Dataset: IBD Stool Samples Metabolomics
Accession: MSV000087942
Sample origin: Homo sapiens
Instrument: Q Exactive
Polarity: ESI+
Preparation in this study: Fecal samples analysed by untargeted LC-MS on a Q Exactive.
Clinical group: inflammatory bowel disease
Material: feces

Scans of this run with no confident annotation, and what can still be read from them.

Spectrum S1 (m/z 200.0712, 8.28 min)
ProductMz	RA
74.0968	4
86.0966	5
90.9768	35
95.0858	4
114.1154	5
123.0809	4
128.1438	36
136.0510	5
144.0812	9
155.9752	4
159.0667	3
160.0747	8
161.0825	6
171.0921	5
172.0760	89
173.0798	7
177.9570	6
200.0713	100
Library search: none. No confident formula. Losses from the precursor: CO to 172.0760. Fragments with one fitting formula: 144.0812 C10H10N+.

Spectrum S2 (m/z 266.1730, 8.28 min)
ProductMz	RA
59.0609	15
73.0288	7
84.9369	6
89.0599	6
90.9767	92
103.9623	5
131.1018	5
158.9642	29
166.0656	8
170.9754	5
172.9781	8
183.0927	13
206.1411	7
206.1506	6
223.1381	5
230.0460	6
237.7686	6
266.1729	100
Ion formula C13H25NNaO3+; adduct and structure open. Another ion of the same compound would help confirm this. Much of the strong signal is not assigned to this ion.

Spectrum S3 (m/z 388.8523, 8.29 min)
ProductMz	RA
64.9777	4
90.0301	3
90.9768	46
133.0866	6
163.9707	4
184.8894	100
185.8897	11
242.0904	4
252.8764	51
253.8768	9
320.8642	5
Likely inorganic or metal-containing ion.

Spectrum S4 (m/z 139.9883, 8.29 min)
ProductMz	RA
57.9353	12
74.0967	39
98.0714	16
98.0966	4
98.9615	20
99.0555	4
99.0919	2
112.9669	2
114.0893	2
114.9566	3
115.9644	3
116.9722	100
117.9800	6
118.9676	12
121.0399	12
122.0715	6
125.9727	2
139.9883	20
Likely inorganic or metal-containing ion. This scan alone may not settle the call.

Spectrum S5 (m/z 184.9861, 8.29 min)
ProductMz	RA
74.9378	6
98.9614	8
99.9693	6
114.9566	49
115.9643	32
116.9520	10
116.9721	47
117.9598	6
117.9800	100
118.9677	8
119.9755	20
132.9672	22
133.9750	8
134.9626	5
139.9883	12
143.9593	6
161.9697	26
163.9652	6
Likely inorganic or metal-containing ion.

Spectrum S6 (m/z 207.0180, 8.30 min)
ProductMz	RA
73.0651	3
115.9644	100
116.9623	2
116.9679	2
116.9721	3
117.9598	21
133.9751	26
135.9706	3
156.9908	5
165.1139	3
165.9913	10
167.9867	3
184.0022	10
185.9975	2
Likely inorganic or metal-containing ion.

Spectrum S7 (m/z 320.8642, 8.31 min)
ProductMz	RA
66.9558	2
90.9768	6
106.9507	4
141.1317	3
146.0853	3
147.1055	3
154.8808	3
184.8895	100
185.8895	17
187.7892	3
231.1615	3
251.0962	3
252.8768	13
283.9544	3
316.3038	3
Likely inorganic or metal-containing ion.

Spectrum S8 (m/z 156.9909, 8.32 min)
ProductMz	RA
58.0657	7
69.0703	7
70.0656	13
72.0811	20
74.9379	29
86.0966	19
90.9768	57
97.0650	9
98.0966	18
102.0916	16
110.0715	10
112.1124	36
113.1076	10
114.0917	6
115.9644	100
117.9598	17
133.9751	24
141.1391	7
Likely inorganic or metal-containing ion. This scan alone may not settle the call.

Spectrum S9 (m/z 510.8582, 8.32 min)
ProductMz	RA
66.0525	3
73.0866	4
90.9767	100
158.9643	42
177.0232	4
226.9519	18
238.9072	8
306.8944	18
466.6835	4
Likely inorganic or metal-containing ion.

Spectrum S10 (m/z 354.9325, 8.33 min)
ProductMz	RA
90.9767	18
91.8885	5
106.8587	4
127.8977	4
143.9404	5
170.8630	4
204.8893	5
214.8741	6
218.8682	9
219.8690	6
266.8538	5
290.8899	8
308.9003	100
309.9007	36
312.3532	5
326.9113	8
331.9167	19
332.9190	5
Likely inorganic or metal-containing ion.

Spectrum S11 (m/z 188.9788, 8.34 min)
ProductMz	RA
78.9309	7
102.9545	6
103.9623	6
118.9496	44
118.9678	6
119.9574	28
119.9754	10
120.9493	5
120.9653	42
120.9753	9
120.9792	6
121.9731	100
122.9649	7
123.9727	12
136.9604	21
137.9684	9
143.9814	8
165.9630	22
Likely inorganic or metal-containing ion.

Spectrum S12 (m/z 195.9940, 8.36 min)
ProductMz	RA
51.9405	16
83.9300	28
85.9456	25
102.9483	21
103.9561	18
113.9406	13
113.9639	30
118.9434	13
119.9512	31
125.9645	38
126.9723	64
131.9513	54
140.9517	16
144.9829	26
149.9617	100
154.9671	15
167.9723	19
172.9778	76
Likely inorganic or metal-containing ion.

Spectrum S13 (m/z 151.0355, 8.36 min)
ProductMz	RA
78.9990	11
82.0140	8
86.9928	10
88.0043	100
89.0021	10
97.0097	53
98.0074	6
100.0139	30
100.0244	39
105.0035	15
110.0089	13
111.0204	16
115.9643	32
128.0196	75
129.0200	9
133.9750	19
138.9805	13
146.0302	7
Reads as magnesium adduct ion (MgC5H7N2O2+). This scan alone may not settle the call.

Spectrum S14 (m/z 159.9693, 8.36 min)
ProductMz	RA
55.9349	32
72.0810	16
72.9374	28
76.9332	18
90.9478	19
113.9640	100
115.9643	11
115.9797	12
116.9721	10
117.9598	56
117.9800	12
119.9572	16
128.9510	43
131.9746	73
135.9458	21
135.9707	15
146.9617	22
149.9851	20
Likely inorganic or metal-containing ion.

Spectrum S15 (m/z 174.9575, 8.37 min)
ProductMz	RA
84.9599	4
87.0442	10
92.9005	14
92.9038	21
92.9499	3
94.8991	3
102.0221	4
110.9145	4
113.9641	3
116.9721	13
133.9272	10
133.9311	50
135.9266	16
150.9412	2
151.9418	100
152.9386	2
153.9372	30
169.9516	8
Likely inorganic or metal-containing ion.
